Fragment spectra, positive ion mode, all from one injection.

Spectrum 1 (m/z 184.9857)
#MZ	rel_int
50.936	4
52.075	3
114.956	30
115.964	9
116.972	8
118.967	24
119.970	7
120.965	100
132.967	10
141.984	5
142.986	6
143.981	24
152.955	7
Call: Reads as inorganic or metal-containing ion. Estimated probability 0.80. RT = 10.5 min

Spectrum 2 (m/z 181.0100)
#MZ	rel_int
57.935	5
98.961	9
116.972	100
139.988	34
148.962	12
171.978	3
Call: Reads as inorganic or metal-containing ion. Estimated probability 0.80. RT = 10.5 min

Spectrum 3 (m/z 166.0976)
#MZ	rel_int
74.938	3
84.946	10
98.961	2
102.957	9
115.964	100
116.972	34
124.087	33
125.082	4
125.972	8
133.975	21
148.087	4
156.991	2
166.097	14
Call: Composition C8H12N3O+; not identified further. A better scan would help confirm this. Much of the strong signal is not assigned to this ion. RT = 10.5 min

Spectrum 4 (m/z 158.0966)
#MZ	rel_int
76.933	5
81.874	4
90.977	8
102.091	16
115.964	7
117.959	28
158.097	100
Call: Reads as inorganic or metal-containing ion. A better scan would help confirm this. Estimated probability 0.78. RT = 10.7 min

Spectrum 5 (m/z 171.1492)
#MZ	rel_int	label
61.037	5
72.045	58	C3H6NO+ loss of C6H13N
83.086	26	C6H11+ loss of C3H8N2O
87.977	8
89.071	94	C3H9N2O+ loss of C6H10
92.999	6
116.972	54
171.150	100	C9H19N2O+ (precursor)
Call: [M+H]+ of C9H18N2O; best candidate, uncertain: 3-Cyclohexyl-1,1-dimethylurea, CN(C)C(=O)NC1CCCCC1. Estimated probability 0.57. RT = 10.8 min.
Possible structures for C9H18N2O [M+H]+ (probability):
3-Cyclohexyl-1,1-dimethylurea, CN(C)C(=O)NC1CCCCC1: 57%
other: 43%

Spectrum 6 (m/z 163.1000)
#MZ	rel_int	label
65.898	3
105.034	8
122.071	20	C6H8N3+ loss of C2H3N
163.098	100	C8H11N4+ (precursor)
Call: Tentative composition C8H11N4+. Estimated probability 0.89. RT = 10.8 min

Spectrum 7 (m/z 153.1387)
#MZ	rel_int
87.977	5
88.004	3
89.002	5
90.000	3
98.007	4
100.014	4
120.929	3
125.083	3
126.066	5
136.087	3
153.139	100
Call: Tentative composition C9H17N2+. A better scan would help confirm this. RT = 10.8 min

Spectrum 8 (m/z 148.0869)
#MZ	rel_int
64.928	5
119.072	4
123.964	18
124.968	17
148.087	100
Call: Composition C8H10N3+; not identified further. A better scan would help confirm this. RT = 10.8 min

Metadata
Organism or sample type: Mus musculus
Instrument: Q Exactive
Preparation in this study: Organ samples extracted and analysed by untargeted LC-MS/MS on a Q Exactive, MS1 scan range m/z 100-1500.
Sex: female
Data set: ABX 3D Mouse Plates 22-28
Accession: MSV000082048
